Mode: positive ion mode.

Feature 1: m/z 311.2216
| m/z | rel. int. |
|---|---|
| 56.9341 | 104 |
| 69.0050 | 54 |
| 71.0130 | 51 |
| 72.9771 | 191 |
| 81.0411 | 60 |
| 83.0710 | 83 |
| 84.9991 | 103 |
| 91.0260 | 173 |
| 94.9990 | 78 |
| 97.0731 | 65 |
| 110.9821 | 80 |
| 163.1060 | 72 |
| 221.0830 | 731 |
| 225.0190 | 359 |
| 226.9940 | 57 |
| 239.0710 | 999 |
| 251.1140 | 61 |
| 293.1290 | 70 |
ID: Likely siloxane background ion. This scan alone may not settle the call. (p = 0.93). RT = 12.7 min

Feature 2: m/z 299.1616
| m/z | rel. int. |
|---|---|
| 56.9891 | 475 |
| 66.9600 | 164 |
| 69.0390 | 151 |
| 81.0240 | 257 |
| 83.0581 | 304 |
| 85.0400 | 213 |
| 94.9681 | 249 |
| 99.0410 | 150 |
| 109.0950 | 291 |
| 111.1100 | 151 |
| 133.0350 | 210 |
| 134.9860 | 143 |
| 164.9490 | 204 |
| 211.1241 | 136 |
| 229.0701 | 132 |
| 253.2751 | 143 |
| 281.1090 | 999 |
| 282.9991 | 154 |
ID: Tentative composition C17H24NaO3+. This ion alone may not settle the call. RT = 12.7 min

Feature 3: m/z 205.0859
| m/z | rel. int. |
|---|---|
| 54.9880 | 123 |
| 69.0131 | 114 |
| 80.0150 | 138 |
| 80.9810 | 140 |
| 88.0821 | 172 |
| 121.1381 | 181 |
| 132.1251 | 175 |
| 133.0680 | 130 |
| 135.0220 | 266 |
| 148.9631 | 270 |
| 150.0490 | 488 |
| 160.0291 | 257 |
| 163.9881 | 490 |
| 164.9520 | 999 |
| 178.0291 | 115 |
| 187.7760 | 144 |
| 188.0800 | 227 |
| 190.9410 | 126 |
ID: Unassigned. RT = 12.7 min

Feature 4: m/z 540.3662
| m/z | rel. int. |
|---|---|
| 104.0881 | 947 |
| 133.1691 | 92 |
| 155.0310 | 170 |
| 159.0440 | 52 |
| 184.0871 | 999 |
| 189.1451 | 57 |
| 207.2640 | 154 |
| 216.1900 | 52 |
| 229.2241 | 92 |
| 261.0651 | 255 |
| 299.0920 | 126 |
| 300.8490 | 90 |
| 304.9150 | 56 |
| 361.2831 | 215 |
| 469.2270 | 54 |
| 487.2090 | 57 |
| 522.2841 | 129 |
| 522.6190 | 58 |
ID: Tentative composition C26H55NO8P+. This scan alone may not settle the call. RT = 12.7 min

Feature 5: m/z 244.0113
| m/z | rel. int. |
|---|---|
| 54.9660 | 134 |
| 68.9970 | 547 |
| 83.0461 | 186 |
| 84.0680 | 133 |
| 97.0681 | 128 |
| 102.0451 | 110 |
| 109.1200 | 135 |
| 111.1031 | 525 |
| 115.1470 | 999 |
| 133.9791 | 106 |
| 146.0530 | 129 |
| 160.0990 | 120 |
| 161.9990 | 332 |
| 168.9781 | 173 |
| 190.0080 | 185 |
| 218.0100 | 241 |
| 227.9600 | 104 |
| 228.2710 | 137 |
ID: Neutral losses: C2H5NO2 to 168.9781. RT = 12.7 min

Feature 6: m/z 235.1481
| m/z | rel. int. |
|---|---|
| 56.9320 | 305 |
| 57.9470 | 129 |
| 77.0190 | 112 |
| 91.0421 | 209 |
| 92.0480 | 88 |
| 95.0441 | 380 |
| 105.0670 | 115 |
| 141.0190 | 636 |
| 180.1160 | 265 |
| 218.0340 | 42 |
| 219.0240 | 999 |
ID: Tentative composition C18H19+. This scan alone may not settle the call. Much of the strong signal is not assigned to this ion. RT = 12.7 min

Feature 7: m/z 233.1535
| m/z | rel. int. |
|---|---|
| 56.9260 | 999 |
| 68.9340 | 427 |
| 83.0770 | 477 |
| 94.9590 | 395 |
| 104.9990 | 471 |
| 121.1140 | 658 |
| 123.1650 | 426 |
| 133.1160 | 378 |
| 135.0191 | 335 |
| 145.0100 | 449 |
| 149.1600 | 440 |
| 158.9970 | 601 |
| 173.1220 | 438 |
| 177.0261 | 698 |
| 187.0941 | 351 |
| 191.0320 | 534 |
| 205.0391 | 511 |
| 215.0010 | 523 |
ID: Tentative composition C15H21O2+. Much of the strong signal is not assigned to this ion. RT = 12.7 min

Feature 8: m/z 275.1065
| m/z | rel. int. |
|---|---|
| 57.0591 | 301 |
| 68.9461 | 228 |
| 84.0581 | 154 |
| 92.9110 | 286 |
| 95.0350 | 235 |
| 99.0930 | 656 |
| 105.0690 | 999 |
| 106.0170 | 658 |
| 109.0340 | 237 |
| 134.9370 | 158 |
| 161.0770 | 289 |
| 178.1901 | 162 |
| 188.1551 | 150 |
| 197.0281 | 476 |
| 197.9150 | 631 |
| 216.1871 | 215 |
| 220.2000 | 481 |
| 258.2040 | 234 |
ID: Tentative composition C19H15O2+. This scan alone may not settle the call. Much of the strong signal is not assigned to this ion. RT = 12.7 min

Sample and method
Sample origin: Homo sapiens
Mass spectrometer: Orbitrap Eclipse
Preparation in this study: NIST SRM 1950 plasma lipid extract, capillary nanoLC, nanoelectrospray, Orbitrap Eclipse; data-dependent MS/MS acquired in Orbitrap or linear ion trap.
Method: MS/MS in quadrupole linear ion trap
Material: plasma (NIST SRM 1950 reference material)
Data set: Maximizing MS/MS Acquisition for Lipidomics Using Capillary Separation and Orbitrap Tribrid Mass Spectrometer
Tags: lipidomics, nanoLC, tribrid instrument
